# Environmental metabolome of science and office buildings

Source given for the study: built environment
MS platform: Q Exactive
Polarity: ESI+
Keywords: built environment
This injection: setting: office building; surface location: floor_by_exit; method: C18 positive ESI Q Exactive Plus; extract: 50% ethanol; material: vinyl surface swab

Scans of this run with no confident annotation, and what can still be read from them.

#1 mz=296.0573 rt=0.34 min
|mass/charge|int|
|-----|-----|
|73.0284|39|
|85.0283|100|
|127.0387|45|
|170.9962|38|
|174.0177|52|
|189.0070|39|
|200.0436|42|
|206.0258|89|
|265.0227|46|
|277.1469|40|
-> By mass alone: 127.0387 C6H7O3+, 85.0283 C4H5O2+, 73.0284 C3H5O2+. No formula scored well. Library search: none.

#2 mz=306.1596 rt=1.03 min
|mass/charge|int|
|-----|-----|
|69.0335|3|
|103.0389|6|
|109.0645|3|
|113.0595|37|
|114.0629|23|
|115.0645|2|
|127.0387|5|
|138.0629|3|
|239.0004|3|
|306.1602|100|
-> By mass alone: 127.0387 C6H7O3+, 113.0595 C6H9O2+, 109.0645 C7H9O+, 103.0389 C4H7O3+, 69.0335 C4H5O+. No formula scored well. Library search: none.

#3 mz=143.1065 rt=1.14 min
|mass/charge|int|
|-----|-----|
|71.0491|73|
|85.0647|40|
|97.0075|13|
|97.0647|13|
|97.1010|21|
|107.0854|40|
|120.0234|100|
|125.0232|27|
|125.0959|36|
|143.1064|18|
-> Ion formula C8H15O2+; adduct and structure open. (p = 1.00).
Annotated peaks: 71.0491 C4H7O+ (C4H8O lost); 85.0647 C5H9O+ (C3H6O lost); 97.0647 C6H9O+ (C2H6O lost); 97.1010 C7H13+ (CH2O2 lost); 107.0854 C8H11+ (2 H2O lost); 125.0959 C8H13O+ (H2O lost); 143.1064 C8H15O2+ precursor

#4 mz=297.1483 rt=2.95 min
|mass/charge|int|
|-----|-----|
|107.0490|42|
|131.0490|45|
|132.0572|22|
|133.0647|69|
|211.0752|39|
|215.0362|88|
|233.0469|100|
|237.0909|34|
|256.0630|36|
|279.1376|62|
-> C19H21O3+; most likely C19H20O3 as [M+H]+. No structure assigned. (p = 0.95).
Annotated peaks: 107.0490 C7H7O+; 131.0490 C9H7O+; 132.0572 C9H8O+•; 133.0647 C9H9O+; 211.0752 C14H11O2+ (C5H10O lost); 237.0909 C16H13O2+ (C3H8O lost); 279.1376 C19H19O2+ (H2O lost)

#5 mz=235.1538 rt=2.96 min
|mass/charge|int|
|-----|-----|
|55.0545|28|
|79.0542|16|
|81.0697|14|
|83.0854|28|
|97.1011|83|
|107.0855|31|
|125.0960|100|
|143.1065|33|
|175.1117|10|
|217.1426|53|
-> A weak lead: MG 8:0;O, C11H22O5, [M+H]+. (p = 0.75).
Annotated peaks: 55.0545 C4H7+; 79.0542 C6H7+; 81.0697 C6H9+; 83.0854 C6H11+; 97.1011 C7H13+; 107.0855 C8H11+; 125.0960 C8H13O+; 143.1065 C8H15O2+ (C3H8O3 lost); 217.1426 C11H21O4+ (H2O lost)

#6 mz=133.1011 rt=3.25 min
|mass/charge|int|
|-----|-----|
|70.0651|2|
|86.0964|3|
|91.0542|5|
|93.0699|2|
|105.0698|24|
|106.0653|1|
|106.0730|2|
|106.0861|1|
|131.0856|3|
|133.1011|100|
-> Precursor loses C2H4 to 105.0698, C3H6 to 91.0542. By mass alone: 131.0856 C10H11+, 105.0698 C8H9+, 93.0699 C7H9+, 91.0542 C7H7+. Often a marker: 91.0542 (benzyl or tropylium); isomers are possible. No formula scored well. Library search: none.

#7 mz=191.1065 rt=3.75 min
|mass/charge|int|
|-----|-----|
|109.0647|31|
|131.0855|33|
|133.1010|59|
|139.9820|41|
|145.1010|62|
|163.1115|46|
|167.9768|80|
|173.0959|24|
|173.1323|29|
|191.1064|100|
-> Ion formula C12H15O2+; adduct and structure open. (p = 1.00).
Annotated peaks: 109.0647 C7H9O+ (C5H6O lost); 131.0855 C10H11+ (C2H4O2 lost); 133.1010 C10H13+ (C2H2O2 lost); 145.1010 C11H13+ (CH2O2 lost); 163.1115 C11H15O+ (CO lost); 173.0959 C12H13O+ (H2O lost); 191.1064 C12H15O2+ precursor

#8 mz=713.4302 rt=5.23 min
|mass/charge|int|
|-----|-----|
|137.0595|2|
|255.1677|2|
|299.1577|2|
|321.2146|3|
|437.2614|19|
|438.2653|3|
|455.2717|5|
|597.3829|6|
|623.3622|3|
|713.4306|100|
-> No formula scored well. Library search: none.
